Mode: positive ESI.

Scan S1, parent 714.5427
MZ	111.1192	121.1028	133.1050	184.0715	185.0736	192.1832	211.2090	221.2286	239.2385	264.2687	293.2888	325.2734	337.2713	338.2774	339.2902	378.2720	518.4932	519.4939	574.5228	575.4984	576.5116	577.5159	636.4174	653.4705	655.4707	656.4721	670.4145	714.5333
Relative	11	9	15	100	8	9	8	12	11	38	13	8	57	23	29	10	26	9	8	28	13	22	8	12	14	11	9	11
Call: Precursor loses C3H9N to 655.4707. Best ion formula, uncertain: C40H77NO7P+. A better scan would help confirm this. tR 606 s.

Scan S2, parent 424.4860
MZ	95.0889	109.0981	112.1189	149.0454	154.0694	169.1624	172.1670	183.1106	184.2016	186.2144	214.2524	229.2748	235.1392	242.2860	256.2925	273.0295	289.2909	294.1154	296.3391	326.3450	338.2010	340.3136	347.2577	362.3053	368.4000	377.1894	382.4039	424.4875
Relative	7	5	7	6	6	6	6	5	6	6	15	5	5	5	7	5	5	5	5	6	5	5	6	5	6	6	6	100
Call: Best ion formula, uncertain: C29H62N+. tR 607 s.

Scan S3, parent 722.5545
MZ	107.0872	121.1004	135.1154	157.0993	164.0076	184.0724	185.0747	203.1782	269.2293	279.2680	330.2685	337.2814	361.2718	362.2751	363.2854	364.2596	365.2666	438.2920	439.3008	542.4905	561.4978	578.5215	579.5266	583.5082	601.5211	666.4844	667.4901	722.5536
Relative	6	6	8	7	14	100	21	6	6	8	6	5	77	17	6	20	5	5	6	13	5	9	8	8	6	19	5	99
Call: Precursor loses C6H12O6 to 542.4905. Small ions: 121.1004 C9H13+. Formula: undetermined. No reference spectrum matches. tR 608 s.

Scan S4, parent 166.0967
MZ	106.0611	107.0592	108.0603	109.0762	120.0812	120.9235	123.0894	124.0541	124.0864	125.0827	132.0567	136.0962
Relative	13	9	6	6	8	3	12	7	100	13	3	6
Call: Precursor loses C2H2O to 124.0864. Peaks explained: 124.0864 C6H10N3+, 107.0592 C6H7N2+. Ion C8H12N3O+, likely [M+H]+ of C8H11N3O; structure open. tR 610 s.
Possible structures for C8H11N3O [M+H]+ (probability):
- CC(=O)Nc1nc(N)ccc1C (in silico): 0.08
- CC(=O)Nc1ccc(C)c(N)n1 (in silico): 0.04
- CC(=O)Nc1cc(C)cc(N)n1 (in silico): 0.04
- something else: 0.84

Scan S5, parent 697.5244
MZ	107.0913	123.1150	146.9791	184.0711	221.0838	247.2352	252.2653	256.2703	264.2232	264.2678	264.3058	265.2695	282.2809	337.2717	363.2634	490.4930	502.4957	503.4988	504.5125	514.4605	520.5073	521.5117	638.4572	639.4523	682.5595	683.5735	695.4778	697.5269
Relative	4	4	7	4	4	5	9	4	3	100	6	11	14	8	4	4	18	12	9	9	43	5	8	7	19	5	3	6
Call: Tentatively the lipid SM 32:1;O2 (C37H75N2O6P, [M+Na]+). This ion alone may not settle the call. tR 613 s.

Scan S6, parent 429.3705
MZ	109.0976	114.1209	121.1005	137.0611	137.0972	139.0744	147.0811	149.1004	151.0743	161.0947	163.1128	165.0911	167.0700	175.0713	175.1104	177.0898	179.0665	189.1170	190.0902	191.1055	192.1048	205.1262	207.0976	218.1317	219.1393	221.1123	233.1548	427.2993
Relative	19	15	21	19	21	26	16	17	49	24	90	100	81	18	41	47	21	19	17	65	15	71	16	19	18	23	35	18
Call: Best ion formula, uncertain: C29H49O2+. A better scan would help confirm this. tR 617 s.

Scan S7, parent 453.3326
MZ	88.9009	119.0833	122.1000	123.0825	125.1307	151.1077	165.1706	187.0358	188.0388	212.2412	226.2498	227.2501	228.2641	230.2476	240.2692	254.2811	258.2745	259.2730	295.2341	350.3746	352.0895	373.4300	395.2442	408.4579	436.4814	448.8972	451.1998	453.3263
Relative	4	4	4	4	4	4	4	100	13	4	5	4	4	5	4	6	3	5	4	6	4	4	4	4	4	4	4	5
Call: Best ion formula, uncertain: C30H45O3+. A better scan would help confirm this. Some main peaks are unassigned, so the spectrum may be mixed. tR 618 s.

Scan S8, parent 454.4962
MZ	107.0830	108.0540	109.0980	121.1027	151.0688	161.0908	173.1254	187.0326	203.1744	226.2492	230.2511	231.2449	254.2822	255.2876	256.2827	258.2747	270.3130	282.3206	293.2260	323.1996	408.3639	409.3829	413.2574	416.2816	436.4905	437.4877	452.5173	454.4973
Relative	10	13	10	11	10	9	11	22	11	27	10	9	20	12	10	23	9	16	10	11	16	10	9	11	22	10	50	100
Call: The ion is C30H64NO+. A better scan would help confirm this. Some main peaks are unassigned, so the spectrum may be mixed. tR 626 s.

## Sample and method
Species: Homo sapiens
Acquired on: maXis
Clinical group: cystic fibrosis
Material: cystic fibrosis sputum
Treatment: uncultured sputum
Title: WinCF pH Experiment Dec 2015
